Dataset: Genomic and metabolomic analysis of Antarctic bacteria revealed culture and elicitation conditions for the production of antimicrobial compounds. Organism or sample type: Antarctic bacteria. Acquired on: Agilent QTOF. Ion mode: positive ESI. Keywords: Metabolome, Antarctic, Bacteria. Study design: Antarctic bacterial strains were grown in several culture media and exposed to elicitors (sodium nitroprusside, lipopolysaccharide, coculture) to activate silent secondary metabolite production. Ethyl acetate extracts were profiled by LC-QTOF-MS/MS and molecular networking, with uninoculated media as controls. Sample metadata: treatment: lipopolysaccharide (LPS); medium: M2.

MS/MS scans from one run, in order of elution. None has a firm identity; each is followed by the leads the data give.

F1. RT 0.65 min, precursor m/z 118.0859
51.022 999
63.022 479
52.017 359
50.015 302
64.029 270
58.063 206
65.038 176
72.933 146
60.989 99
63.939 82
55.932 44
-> Ion formula probably C5H12NO2+.
Peaks:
  m/z 65.038 C5H5+ (2 H2O + NH3 lost)
  m/z 52.017 C3H2N+ (C2H10O2 lost)
  m/z 51.022 C4H3+ (CH9NO2 lost)

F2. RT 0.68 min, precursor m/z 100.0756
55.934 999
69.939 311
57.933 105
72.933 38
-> The ion is C5H10NO+. Some main peaks are unassigned, so the spectrum may be mixed.

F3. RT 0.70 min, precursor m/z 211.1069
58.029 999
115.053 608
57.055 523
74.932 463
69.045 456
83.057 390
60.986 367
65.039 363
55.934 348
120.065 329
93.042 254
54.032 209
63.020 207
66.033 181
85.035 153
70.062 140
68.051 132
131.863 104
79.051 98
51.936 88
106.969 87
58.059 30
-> Ion formula probably C10H15N2O3+. This scan alone may not settle the call.
Peaks:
  m/z 120.065 C4H10NO3+ (C6H5N lost)
  m/z 115.053 C9H7+ (CH8N2O3 lost)
  m/z 69.045 C3H5N2+ (C7H10O3 lost)
  m/z 66.033 C4H4N+ (C6H11NO3 lost)
  m/z 65.039 C5H5+ (C5H10N2O3 lost)
  m/z 58.029 C2H4NO+ (C8H11NO2 lost)
  m/z 54.032 C3H4N+ (C7H11NO3 lost)

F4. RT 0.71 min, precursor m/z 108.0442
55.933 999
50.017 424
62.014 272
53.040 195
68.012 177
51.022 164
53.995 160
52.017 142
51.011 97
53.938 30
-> Likely formula C6H5NO ([M+H]+, ion C6H6NO+). Some main peaks are unassigned, so the spectrum may be mixed.

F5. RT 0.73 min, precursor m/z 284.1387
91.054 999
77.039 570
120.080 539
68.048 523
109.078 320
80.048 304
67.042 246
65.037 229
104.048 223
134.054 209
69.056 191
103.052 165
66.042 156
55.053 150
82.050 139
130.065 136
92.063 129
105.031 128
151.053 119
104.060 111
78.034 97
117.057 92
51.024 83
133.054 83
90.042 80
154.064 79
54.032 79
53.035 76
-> Likely formula C16H17N3O2 ([M+H]+, ion C16H18N3O2+).
Peaks:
  m/z 154.064 C11H8N+ (C5H10N2O2 lost)
  m/z 151.053 C12H7+ (C4H11N3O2 lost)
  m/z 130.065 C9H8N+ (C7H10N2O2 lost)
  m/z 120.080 C8H10N+ (C8H8N2O2 lost)
  m/z 104.048 C7H6N+ (C9H12N2O2 lost)
  m/z 103.052 C8H7+ (C8H11N3O2 lost)
  m/z 91.054 C7H7+ (C9H11N3O2 lost)
  m/z 80.048 C5H6N+
  m/z 78.034 C5H4N+
  m/z 77.039 C6H5+
  m/z 68.048 C4H6N+
  m/z 65.037 C5H5+
  m/z 55.053 C4H7+
  m/z 54.032 C3H4N+

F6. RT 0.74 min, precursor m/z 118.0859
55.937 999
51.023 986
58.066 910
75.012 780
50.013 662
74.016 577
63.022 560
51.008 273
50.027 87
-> Ion formula probably C5H12NO2+.

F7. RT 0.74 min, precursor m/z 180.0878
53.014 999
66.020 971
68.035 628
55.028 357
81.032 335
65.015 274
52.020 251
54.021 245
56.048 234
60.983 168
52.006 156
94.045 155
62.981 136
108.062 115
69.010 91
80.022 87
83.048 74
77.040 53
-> Likely formula C7H9N5O ([M+H]+, ion C7H10N5O+). This scan alone may not settle the call.
Peaks:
  m/z 65.015 C3HN2+ (C4H9N3O lost)
  m/z 56.048 C3H6N+ (C4H4N4O lost)
  m/z 55.028 C2H3N2+ (C5H7N3O lost)
  m/z 53.014 C2HN2+ (C5H9N3O lost)
Candidates, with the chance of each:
  7-Ethyl-guanine, CC[n+]1c[nH]c2nc(N)[nH]c(=O)c21 as [M+H]+: 0.11
  CN(C)c1nc2nc[nH]c2c(=O)[nH]1 as [M+H]+: 0.09
  N2-Ethyl-guanine, CCNc1nc2nc[nH]c2c(=O)[nH]1 as [M+H]+: 0.03
  2-amino-9-ethyl-1,7-dihydropurin-9-ium-6-one, CC[n+]1c[nH]c2c(=O)[nH]c(N)nc21 as [M+H]+: 0.03
  other: 0.74

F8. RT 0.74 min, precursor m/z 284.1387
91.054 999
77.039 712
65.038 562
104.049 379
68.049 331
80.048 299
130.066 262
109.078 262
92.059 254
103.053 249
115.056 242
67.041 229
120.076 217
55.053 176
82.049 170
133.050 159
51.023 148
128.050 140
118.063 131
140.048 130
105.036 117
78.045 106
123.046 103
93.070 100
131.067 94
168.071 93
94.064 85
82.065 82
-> Likely formula C16H17N3O2 ([M+H]+, ion C16H18N3O2+).
Peaks:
  m/z 140.048 C10H6N+ (C6H12N2O2 lost)
  m/z 130.066 C9H8N+ (C7H10N2O2 lost)
  m/z 128.050 C9H6N+ (C7H12N2O2 lost)
  m/z 120.076 C3H10N3O2+ (C13H8 lost)
  m/z 118.063 C8H8N+ (C8H10N2O2 lost)
  m/z 104.049 C7H6N+ (C9H12N2O2 lost)
  m/z 103.053 C8H7+ (C8H11N3O2 lost)
  m/z 94.064 C6H8N+ (C10H10N2O2 lost)
  m/z 93.070 C7H9+ (C9H9N3O2 lost)
  m/z 91.054 C7H7+ (C9H11N3O2 lost)
  m/z 82.065 C5H8N+
  m/z 80.048 C5H6N+
  m/z 77.039 C6H5+
  m/z 68.049 C4H6N+
  m/z 65.038 C5H5+
  m/z 55.053 C4H7+
  m/z 51.023 C4H3+

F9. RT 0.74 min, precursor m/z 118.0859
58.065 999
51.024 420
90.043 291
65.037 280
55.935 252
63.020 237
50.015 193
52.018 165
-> The ion is C5H12NO2+. This scan alone may not settle the call.
Peaks:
  m/z 65.037 C5H5+ (2 H2O + NH3 lost)
  m/z 58.065 C3H8N+ (C2H4O2 lost)
  m/z 52.018 C3H2N+ (C2H10O2 lost)
  m/z 51.024 C4H3+ (CH9NO2 lost)

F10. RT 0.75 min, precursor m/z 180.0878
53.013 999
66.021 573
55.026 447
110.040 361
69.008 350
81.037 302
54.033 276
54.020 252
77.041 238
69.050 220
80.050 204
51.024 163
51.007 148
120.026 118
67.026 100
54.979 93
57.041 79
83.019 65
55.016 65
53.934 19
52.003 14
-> Likely formula C7H9N5O ([M+H]+, ion C7H10N5O+). This scan alone may not settle the call.
Peaks:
  m/z 80.050 C5H6N+ (C2H4N4O lost)
  m/z 69.008 C2HN2O+ (C5H9N3 lost)
  m/z 54.033 C3H4N+ (C4H6N4O lost)
  m/z 53.013 C2HN2+ (C5H9N3O lost)
  m/z 51.024 C4H3+ (C3H7N5O lost)
Candidates, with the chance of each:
  7-Ethyl-guanine, CC[n+]1c[nH]c2nc(N)[nH]c(=O)c21 as [M+H]+: 0.11
  CN(C)c1nc2nc[nH]c2c(=O)[nH]1 as [M+H]+: 0.09
  N2-Ethyl-guanine, CCNc1nc2nc[nH]c2c(=O)[nH]1 as [M+H]+: 0.03
  2-amino-9-ethyl-1,7-dihydropurin-9-ium-6-one, CC[n+]1c[nH]c2c(=O)[nH]c(N)nc21 as [M+H]+: 0.03
  other: 0.74

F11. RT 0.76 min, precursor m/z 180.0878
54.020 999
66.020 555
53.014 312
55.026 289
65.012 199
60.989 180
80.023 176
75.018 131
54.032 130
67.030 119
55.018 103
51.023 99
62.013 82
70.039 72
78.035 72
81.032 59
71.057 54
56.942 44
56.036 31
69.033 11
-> Likely formula C7H9N5O ([M+H]+, ion C7H10N5O+).
Peaks:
  m/z 80.023 C3H2N3+ (C4H8N2O lost)
  m/z 67.030 C3H3N2+ (C4H7N3O lost)
  m/z 65.012 C3HN2+ (C4H9N3O lost)
  m/z 54.032 C3H4N+ (C4H6N4O lost)
  m/z 53.014 C2HN2+ (C5H9N3O lost)
  m/z 51.023 C4H3+ (C3H7N5O lost)
Candidates, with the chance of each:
  7-Ethyl-guanine, CC[n+]1c[nH]c2nc(N)[nH]c(=O)c21 as [M+H]+: 0.12
  CN(C)c1nc2nc[nH]c2c(=O)[nH]1 as [M+H]+: 0.10
  N2-Ethyl-guanine, CCNc1nc2nc[nH]c2c(=O)[nH]1 as [M+H]+: 0.03
  2-amino-9-ethyl-1,7-dihydropurin-9-ium-6-one, CC[n+]1c[nH]c2c(=O)[nH]c(N)nc21 as [M+H]+: 0.03
  other: 0.72

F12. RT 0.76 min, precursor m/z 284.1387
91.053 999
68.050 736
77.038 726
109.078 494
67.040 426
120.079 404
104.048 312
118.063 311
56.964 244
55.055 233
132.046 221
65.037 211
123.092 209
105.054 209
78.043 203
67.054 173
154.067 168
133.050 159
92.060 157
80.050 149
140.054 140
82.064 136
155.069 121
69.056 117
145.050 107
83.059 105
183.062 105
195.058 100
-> Likely formula C16H17N3O2 ([M+H]+, ion C16H18N3O2+).
Peaks:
  m/z 132.046 C8H6NO+ (C8H12N2O lost)
  m/z 123.092 C7H11N2+ (C9H7NO2 lost)
  m/z 120.079 C8H10N+ (C8H8N2O2 lost)
  m/z 118.063 C8H8N+ (C8H10N2O2 lost)
  m/z 104.048 C7H6N+ (C9H12N2O2 lost)
  m/z 91.053 C7H7+ (C9H11N3O2 lost)
  m/z 83.059 C4H7N2+
  m/z 82.064 C5H8N+
  m/z 80.050 C5H6N+
  m/z 77.038 C6H5+
  m/z 68.050 C4H6N+
  m/z 67.054 C5H7+
  m/z 55.055 C4H7+

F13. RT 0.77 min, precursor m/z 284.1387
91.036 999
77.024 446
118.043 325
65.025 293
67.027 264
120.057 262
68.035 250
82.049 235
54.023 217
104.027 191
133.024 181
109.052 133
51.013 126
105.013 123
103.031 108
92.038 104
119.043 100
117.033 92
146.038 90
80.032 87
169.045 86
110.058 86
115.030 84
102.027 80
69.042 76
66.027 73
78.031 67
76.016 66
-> Likely formula C16H17N3O2 ([M+H]+, ion C16H18N3O2+). This scan alone may not settle the call.
Peaks:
  m/z 117.033 C8H5O+ (C8H13N3O lost)

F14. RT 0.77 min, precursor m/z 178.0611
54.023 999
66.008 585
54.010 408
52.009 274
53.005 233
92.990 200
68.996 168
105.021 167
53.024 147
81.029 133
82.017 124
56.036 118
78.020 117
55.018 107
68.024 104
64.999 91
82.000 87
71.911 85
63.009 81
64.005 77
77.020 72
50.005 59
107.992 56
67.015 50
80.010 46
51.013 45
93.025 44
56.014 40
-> Ion formula probably C8H8N3O2+. This scan alone may not settle the call. Some main peaks are unassigned, so the spectrum may be mixed.

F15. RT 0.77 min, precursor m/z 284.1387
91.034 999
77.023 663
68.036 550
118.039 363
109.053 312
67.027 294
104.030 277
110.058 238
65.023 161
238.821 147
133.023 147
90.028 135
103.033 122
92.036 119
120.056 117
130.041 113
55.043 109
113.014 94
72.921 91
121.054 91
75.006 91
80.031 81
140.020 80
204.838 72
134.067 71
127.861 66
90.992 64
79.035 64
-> The ion is C16H18N3O2+. This scan alone may not settle the call.
